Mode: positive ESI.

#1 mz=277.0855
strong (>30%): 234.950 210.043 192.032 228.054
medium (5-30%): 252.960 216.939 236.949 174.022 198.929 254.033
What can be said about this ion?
Likely inorganic or metal-containing ion. A better scan would help confirm this. It comes off at 102 s.

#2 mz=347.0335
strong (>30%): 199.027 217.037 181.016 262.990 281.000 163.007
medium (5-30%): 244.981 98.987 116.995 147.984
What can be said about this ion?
Likely metal adduct ion. It comes off at 124 s.

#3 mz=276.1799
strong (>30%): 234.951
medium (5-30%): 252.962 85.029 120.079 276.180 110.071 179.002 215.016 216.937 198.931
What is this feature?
Best ion formula, uncertain: C13H26NO5+. Some main peaks are unassigned, so the spectrum may be mixed. It comes off at 53 s.

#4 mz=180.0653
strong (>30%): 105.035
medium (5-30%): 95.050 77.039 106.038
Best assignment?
Ion formula C9H10NO3+; adduct and structure open. It comes off at 81 s.

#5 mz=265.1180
strong (>30%): 130.049 [C5H8NO3+ (*C(CCC(N)=O)C(=O)O)] 84.045 [C4H6NO+] 91.055 [C7H7+ benzyl/tropylium]
medium (5-30%): 210.043 136.075 [C8H10NO+ (*NC(=O)Cc1ccccc1)] 192.032 198.049 163.002 196.055 147.076 [C5H11N2O3+ (*NC(CCC(N)=O)C(=O)O)]
What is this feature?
Likely Phenylacetylglutamine, NC(=O)CCC(NC(=O)Cc1ccccc1)C(=O)O (C13H16N2O4, [M+H]+). Class: Carboxylic acids and derivatives. It comes off at 93 s.
Possible structures for C13H16N2O4 [M+H]+ (probability): Phenylacetylglutamine, NC(=O)CCC(NC(=O)Cc1ccccc1)C(=O)O (77%); none of these (23%)

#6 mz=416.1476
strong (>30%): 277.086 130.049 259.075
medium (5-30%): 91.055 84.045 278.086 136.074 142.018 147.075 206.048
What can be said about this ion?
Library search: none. No confident formula. By mass alone: 130.049 C5H8NO3+, 91.055 C7H7+. It comes off at 108 s.

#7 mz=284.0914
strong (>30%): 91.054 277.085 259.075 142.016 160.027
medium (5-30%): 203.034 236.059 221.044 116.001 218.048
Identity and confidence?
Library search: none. No confident formula. By mass alone: 91.054 C7H7+. It comes off at 109 s.

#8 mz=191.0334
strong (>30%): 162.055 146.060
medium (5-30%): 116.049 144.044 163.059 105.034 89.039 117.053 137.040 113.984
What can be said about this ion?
Ion formula C10H7O4+; adduct and structure open. Another ion of the same compound would help confirm this. Some main peaks are unassigned, so the spectrum may be mixed. It comes off at 90 s.

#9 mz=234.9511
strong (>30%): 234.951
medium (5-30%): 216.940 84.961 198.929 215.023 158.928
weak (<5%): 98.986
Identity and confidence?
Likely inorganic or metal-containing ion. It comes off at 78 s.

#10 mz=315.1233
strong (>30%): 149.059 [C9H9O2+]
medium (5-30%): 105.033 [C7H5O+] 188.065 189.044 171.032 233.032 215.024 206.071 146.059 170.048
Identity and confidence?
[M+H]+ of C18H18O5; a weak lead is Diethylene glycol dibenzoate, O=C(OCCOCCOC(=O)c1ccccc1)c1ccccc1 or something close to it. A better scan would help confirm this. It comes off at 57 s.
Possible structures for C18H18O5 [M+H]+ (probability): Diethylene glycol dibenzoate, O=C(OCCOCCOC(=O)c1ccccc1)c1ccccc1 (28%); none of these (72%)

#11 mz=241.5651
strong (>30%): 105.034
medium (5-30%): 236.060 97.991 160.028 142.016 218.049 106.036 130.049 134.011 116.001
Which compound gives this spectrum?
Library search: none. No confident formula. It comes off at 98 s.

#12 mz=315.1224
strong (>30%): 149.059 [C9H9O2+] 105.033 [C7H5O+]
medium (5-30%): 91.054 [C7H7+] 277.086 221.036 217.040 85.029 [C4H5O2+] 312.931 203.027 181.017
What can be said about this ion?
[M+H]+ of C18H18O5; best candidate, uncertain: Diethylene glycol dibenzoate, O=C(OCCOCCOC(=O)c1ccccc1)c1ccccc1. It comes off at 120 s.
Possible structures for C18H18O5 [M+H]+ (probability): Diethylene glycol dibenzoate, O=C(OCCOCCOC(=O)c1ccccc1)c1ccccc1 (51%); none of these (49%)

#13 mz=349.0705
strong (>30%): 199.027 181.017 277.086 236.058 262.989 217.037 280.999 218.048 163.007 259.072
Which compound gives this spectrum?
Likely metal adduct ion. It comes off at 119 s.

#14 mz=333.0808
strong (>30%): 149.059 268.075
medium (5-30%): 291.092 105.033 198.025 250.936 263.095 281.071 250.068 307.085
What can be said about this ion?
Likely calcium adduct ion: CaC14H19N3O2S+. It comes off at 110 s.

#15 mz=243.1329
strong (>30%): 130.050 [C5H8NO3+] 85.029 [C4H5O2+] 84.045 [C4H6NO+] 142.017 160.027
medium (5-30%): 221.045 91.053 [C7H7+] 124.007 116.003 102.090 [C5H12NO+]
Which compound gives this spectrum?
C11H19N2O4+; most likely C11H18N2O4 as [M+H]+. No structure assigned. Class: Carboxylic acids and derivatives. A better scan would help confirm this. It comes off at 117 s.
Possible structures for C11H18N2O4 [M+H]+ (probability): 5-amino-2-(hex-2-enoylamino)-5-oxopentanoic acid, CCCC=CC(=O)NC(CCC(N)=O)C(=O)O (in silico) (16%); none of these (84%)

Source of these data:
Source: Homo sapiens
Mass spectrometer: impact
Run details: method: C18 RP-UHPLC, positive mode, Bruker Maxis Impact; clinical group: non-type 1 diabetes; material: Urine
Data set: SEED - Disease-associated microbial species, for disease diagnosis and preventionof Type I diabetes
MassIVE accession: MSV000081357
